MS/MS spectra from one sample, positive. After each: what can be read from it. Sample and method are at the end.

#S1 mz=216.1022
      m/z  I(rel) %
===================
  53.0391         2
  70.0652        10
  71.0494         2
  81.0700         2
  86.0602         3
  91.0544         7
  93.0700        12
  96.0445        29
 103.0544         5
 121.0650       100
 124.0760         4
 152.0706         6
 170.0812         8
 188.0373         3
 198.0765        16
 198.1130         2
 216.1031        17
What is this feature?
Ion C13H14NO2+, likely [M+H]+ of C13H13NO2; structure open. Estimated probability 0.78. Retention time: 1.9 min.
Structure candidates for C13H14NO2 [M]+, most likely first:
  0.19 Oc1ccc(CC[n+]2cccc(O)c2)cc1 (in silico)
  0.81 other
Assigned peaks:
  70.0652: C4H8N+ (loss of C9H6O2)
  91.0544: C7H7+ (loss of C6H7NO2)
  93.0700: C7H9+ (loss of C6H5NO2)
  96.0445: C5H6NO+ (loss of C8H8O)
  103.0544: C8H7+ (loss of C5H7NO2)
  121.0650: C8H9O+ (loss of C5H5NO)
  124.0760: C7H10NO+ (loss of C6H4O)
  152.0706: C8H10NO2+ (loss of C5H4)
  216.1031: C13H14NO2+ (precursor)

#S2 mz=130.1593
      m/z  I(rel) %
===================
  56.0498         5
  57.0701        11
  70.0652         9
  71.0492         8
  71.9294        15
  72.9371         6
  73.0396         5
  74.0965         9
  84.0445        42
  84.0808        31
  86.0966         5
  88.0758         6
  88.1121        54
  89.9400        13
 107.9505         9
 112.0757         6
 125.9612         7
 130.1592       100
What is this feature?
Tentative composition C8H20N+. Possibly formed in the source. Retention time: 1.9 min.

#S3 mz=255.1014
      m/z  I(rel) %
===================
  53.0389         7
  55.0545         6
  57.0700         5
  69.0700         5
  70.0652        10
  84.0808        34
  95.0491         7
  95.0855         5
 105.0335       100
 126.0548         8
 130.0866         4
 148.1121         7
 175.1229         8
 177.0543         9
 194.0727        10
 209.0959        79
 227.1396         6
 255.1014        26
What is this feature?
Precursor loses CH2O2 to 209.0959. Small ions: 148.1121 C10H14N+, 95.0491 C6H7O+, 84.0808 C5H10N+, 70.0652 C4H8N+, 69.0700 C5H9+, 57.0700 C4H9+, 55.0545 C4H7+, 53.0389 C4H5+. Formula candidates: C8H19N2O5S+ (81% of fragment height). Retention time: 2.0 min.

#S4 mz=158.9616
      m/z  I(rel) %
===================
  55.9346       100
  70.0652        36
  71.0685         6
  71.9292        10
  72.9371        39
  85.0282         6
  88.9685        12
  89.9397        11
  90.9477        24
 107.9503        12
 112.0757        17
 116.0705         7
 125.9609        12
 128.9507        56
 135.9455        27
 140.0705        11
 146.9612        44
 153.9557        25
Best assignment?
Likely inorganic or metal-containing ion. Estimated probability 0.80. Retention time: 2.1 min.

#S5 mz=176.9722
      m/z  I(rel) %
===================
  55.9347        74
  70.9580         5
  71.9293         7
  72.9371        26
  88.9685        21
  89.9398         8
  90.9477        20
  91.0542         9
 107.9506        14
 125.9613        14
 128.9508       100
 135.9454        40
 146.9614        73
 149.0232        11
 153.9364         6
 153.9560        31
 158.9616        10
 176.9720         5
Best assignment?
Likely inorganic or metal-containing ion. Estimated probability 0.80. Retention time: 1.8 min.

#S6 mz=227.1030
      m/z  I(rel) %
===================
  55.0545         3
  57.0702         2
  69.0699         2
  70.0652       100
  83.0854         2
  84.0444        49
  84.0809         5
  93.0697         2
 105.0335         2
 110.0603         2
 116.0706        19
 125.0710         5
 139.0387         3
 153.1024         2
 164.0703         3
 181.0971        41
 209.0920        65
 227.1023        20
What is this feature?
[M+H]+ of C10H14N2O4; a weak lead is Cyclo(Pro-Glu), O=C(O)CCC1NC(=O)C2CCCN2C1=O or something close to it. Estimated probability 0.69. Retention time: 1.8 min.
Structure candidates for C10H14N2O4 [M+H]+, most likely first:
  0.69 Cyclo(Pro-Glu), O=C(O)CCC1NC(=O)C2CCCN2C1=O
  0.31 other
Assigned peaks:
  70.0652: C4H8N+ (loss of C6H7NO4)
  84.0444: C4H6NO+ (loss of C6H9NO3)
  84.0809: C5H10N+ (loss of C5H5NO4)
  116.0706: C5H10NO2+ (loss of C5H5NO2)
  125.0710: C6H9N2O+ (loss of C4H6O3)
  181.0971: C9H13N2O2+ (loss of CH2O2)
  209.0920: C10H13N2O3+ (loss of H2O)
  227.1023: C10H15N2O4+ (precursor)

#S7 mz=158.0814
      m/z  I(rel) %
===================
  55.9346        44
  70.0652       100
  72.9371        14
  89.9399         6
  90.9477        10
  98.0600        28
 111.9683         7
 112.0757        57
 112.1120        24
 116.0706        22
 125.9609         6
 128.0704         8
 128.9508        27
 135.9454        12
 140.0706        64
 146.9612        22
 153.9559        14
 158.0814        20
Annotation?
Likely N-acetylproline, CC(=O)N1CCCC1C(=O)O (C7H11NO3, [M+H]+). Estimated probability 0.70. Retention time: 1.8 min.
Structure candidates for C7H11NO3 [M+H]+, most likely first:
  0.70 N-acetylproline, CC(=O)N1CCCC1C(=O)O
  0.30 other
Assigned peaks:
  70.0652: C4H8N+ pyrrolinium (proline/pyrrolidine immonium)
  98.0600: C5H8NO+ (loss of C2H4O2)
  112.0757: C6H10NO+ (loss of CH2O2)
  116.0706: C5H10NO2+ (loss of C2H2O)
  128.0704: C6H10NO2+ (loss of CH2O)
  140.0706: C7H10NO2+ (loss of H2O)
  158.0814: C7H12NO3+ (precursor)

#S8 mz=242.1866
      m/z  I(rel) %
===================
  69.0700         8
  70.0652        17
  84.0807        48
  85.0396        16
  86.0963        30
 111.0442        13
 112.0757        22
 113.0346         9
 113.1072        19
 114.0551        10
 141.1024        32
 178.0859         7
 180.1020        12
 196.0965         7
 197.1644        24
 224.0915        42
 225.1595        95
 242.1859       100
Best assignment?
Tentative composition C12H24N3O2+. Estimated probability 0.54. Retention time: 2.3 min.
Structure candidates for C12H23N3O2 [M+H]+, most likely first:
  0.26 3-(4-aminobutyl)-6-(2-methylpropyl)piperazine-2,5-dione, CC(C)CC1NC(=O)C(CCCCN)NC1=O
  0.03 3-(4-aminobutyl)-6-[(2S)-butan-2-yl]piperazine-2,5-dione, CCC(C)C1NC(=O)C(CCCCN)NC1=O (in silico)
  0.71 other
Assigned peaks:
  69.0700: C5H9+ (loss of C7H15N3O2)
  70.0652: C4H8N+ (loss of C8H16N2O2)
  84.0807: C5H10N+ (loss of C7H14N2O2)
  85.0396: C3H5N2O+ (loss of C9H19NO)
  86.0963: C5H12N+ (loss of C7H12N2O2)
  111.0442: C6H7O2+ (loss of C6H17N3)
  112.0757: C6H10NO+ (loss of C6H14N2O)
  113.0346: C4H5N2O2+ (loss of C8H19N)
  113.1072: C6H13N2+ (loss of C6H11NO2)
  114.0551: C5H8NO2+ (loss of C7H16N2)
  141.1024: C7H13N2O+ (loss of C5H11NO)
  197.1644: C11H21N2O+ (loss of CH3NO)
  225.1595: C12H21N2O2+ (loss of NH3)
  242.1859: C12H24N3O2+ (precursor)

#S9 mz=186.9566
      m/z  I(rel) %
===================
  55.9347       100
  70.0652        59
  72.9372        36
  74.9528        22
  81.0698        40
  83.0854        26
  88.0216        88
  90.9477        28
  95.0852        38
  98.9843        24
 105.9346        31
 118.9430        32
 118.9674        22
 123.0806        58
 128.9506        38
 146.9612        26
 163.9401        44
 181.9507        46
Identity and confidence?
Likely inorganic or metal-containing ion. Estimated probability 0.80. Retention time: 1.9 min.

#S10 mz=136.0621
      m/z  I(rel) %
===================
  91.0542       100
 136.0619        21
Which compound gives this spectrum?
The ion is C5H6N5+. Some main peaks are unassigned, so the spectrum may be mixed. Retention time: 2.0 min.

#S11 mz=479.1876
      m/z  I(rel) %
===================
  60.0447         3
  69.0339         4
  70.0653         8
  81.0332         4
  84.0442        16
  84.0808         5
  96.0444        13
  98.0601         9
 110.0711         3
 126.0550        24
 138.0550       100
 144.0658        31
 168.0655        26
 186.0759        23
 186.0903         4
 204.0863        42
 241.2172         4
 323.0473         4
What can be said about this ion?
Likely (NAG)(NAM)-None, CC(=O)NC1C(OC2C(CO)OC(O)C(NC(C)=O)C2OC(C)C(=O)O)OC(CO)C(O)C1O or a close isomer (C19H32N2O13, [M+H-H2O]+). Estimated probability 0.80. Retention time: 1.8 min.
Structure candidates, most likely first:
  0.47 (NAG)(NAM)-None, CC(=O)NC1C(OC2C(CO)OC(O)C(NC(C)=O)C2OC(C)C(=O)O)OC(CO)C(O)C1O as [M+H-H2O]+
  0.07 (NAG)(anNAM)-None, CC(=O)NC1C(OC2C3COC(O3)C(NC(C)=O)C2OC(C)C(=O)O)OC(CO)C(O)C1O as [M+H]+
  0.07 beta-MurNAc-(1->4)-GlcpNAc, CC(=O)NC1C(O)OC(CO)C(OC2OC(CO)C(O)C(OC(C)C(=O)O)C2NC(C)=O)C1O as [M+H-H2O]+
  0.03 CC(=O)NC1C(OC(=O)C(C)OC2C(O)C(CO)OC(O)C2NC(C)=O)OC(CO)C(O)C1O as [M+H-H2O]+
  0.36 other
Assigned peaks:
  70.0653: C4H8N+
  84.0442: C4H6NO+
  84.0808: C5H10N+
  96.0444: C5H6NO+
  98.0601: C5H8NO+
  126.0550: C6H8NO2+
  138.0550: C7H8NO2+
  144.0658: C6H10NO3+
  168.0655: C8H10NO3+
  186.0759: C8H12NO4+
  204.0863: C8H14NO5+

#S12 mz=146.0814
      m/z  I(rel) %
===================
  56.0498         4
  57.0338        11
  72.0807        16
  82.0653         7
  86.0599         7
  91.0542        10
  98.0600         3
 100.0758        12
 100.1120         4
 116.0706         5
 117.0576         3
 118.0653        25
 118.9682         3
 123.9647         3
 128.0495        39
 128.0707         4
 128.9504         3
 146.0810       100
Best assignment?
Ion C6H12NO3+, likely [M+H]+ of C6H11NO3; structure open. Retention time: 2.1 min.

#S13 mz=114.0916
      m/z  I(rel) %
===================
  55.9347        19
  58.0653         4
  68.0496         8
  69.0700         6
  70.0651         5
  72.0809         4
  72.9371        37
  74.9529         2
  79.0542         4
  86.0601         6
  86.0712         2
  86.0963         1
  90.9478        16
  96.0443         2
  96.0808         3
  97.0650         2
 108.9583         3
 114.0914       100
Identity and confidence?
Ion C6H12NO+, likely [M+H]+ of C6H11NO; structure open. Retention time: 2.0 min.

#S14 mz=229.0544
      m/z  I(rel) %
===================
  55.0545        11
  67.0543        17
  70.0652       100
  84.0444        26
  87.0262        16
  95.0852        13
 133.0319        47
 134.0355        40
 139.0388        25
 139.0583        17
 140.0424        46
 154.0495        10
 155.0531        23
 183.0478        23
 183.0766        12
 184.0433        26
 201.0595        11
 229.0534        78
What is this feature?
Tentative composition C9H10NO6+. What was isolated is the M+1 isotope of that ion. Retention time: 1.9 min.

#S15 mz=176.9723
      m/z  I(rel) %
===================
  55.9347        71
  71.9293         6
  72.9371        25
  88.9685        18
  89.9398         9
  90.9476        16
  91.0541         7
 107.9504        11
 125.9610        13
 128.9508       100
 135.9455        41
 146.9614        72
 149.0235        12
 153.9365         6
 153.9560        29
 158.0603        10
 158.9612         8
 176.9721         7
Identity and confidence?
Likely inorganic or metal-containing ion. Estimated probability 0.80. Retention time: 2.2 min.

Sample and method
Source: Mus musculus
Acquired on: Q Exactive
Strain: C57BL/6J
Method: Q Exactive
Material: feces
Dataset: Hyperglycemic Gut Antibiotic Resilience
